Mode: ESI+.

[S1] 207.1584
>20%: m/z 73.0654 [C4H9O+]
<20%: m/z 59.0499 [C3H7O+], 72.9377, 90.9480, 116.9634, 149.0232, 160.9891, 177.0553, 178.9997, 205.0863
Identity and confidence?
Likely formula C10H22O4 ([M+H]+, ion C10H23O4+). Class: Organooxygen compounds. This scan alone may not settle the call. Retention time: 0.3 min.
Structure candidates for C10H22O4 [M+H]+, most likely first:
- COCC(C)OCC(C)OCC(C)O (38%)
- 2-[2-(2-methoxypropoxy)propoxy]propan-1-ol, COC(C)COC(C)COC(C)CO (7%)
- 1-[2-(2-methoxypropoxy)propoxy]propan-2-ol, COC(C)COC(C)COCC(C)O (3%)
- 1-[2-(1-methoxypropan-2-yloxy)propoxy]propan-2-ol, COCC(C)OC(C)COCC(C)O (3%)
- 1-[1-(2-methoxypropoxy)propan-2-yloxy]propan-2-ol, COC(C)COCC(C)OCC(C)O (3%)
- not listed (46%)

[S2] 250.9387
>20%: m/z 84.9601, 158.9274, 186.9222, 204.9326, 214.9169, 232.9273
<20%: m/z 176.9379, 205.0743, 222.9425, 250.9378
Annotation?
Reads as inorganic or metal-containing ion. Retention time: 1.1 min.

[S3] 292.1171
>20%: m/z 96.0446 [C5H6NO+], 137.0594 [C8H9O2+], 147.0437 [C9H7O2+], 179.0699 [C10H11O3+]
<20%: m/z 119.0491 [C8H7O+], 131.0345, 138.0631, 148.0471
Annotation?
Tentative composition C15H18NO5+. Retention time: 1.6 min.

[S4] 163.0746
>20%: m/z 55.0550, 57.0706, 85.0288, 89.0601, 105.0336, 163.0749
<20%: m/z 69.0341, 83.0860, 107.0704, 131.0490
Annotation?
Ion formula C10H11O2+; adduct and structure open. Retention time: 1.7 min.

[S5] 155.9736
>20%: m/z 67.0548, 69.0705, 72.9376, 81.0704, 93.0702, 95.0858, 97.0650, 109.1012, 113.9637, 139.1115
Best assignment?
Losses from the precursor: C2H2O to 113.9637. Retention time: 1.8 min.

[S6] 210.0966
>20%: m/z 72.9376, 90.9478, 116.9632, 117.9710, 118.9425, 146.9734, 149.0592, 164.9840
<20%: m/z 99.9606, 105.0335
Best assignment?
Likely formula C7H12O6 ([M+NH4]+, ion C7H16NO6+). Some main peaks are unassigned, so the spectrum may be mixed. Retention time: 1.8 min.

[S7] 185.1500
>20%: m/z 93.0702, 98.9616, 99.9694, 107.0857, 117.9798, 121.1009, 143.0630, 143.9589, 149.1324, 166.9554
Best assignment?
Not annotated. Retention time: 2.6 min.

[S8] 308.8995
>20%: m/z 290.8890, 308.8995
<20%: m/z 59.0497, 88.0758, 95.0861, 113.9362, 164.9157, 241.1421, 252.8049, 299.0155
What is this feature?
Losses from the precursor: H2O to 290.8890. By mass alone: 95.0861 C7H11+, 88.0758 C4H10NO+, 59.0497 C3H7O+. Retention time: 3.4 min.

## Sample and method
The study covers: Bacteria, Fungi
Instrument: Q Exactive Plus
Material: building material coupon swab
Setting: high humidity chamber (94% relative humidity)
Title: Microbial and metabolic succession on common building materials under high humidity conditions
Tags: metabolomics, built environment
